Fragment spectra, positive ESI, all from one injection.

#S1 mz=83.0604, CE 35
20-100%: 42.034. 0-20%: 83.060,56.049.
Ion formula C4H7N2+; adduct and structure open. Possibly formed in the source. Confidence 0.99. RT = 9.2 min

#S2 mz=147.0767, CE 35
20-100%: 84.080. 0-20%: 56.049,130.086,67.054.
Ion C5H11N2O3+, likely [M+H]+ of C5H10N2O3; structure open. The spectrum may be mixed. RT = 9.3 min

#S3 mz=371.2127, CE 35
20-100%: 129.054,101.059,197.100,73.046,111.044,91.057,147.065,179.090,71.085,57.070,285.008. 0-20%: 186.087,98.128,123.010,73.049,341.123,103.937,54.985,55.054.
Ion formula C12H28N8NaO4+; adduct and structure open. This scan alone may not settle the call. Confidence 0.96. RT = 9.3 min

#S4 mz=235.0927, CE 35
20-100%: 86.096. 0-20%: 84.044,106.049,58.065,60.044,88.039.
Ion formula probably C8H15N2O6+. Confidence 0.66. The spectrum may be mixed. RT = 9.2 min.
Ranked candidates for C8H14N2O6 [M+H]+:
  H-glu-ser-oh, NC(CCC(=O)O)C(=O)NC(CO)C(=O)O (0.06)
  NC(CCC(=O)NC(CO)C(=O)O)C(=O)O (0.05)
  something else (0.89)

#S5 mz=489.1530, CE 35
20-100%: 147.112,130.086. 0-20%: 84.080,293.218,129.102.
Low-mass fragments fit 147.112 C6H15N2O2+, 130.086 C6H12NO2+, 84.080 C5H10N+. RT = 9.3 min

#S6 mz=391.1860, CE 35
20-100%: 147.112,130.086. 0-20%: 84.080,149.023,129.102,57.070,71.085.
Ion formula probably C20H27N2O6+. This spectrum alone may not be enough to confirm it. Confidence 0.65. RT = 9.3 min

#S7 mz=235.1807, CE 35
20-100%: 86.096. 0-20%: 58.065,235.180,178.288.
Ion C14H23N2O+, likely [M+H]+ of C14H22N2O; structure open. Confidence 0.99. RT = 9.3 min

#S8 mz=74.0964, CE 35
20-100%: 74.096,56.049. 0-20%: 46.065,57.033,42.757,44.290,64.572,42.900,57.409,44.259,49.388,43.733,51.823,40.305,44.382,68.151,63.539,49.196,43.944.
Ion formula C4H12N+; adduct and structure open. This scan alone may not settle the call. RT = 9.2 min

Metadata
Sample origin: Homo sapiens
Instrument: Thermo Orbitrap Fusion Lumos Tribrid
Sample: material: bone marrow serum; method: HILIC positive; treatment: CD19 CAR T cell therapy; clinical group: leukemia, long-term responder to CD19 CAR T therapy; time: day 28 after CAR T infusion; outcome: Long-term responders
Dataset: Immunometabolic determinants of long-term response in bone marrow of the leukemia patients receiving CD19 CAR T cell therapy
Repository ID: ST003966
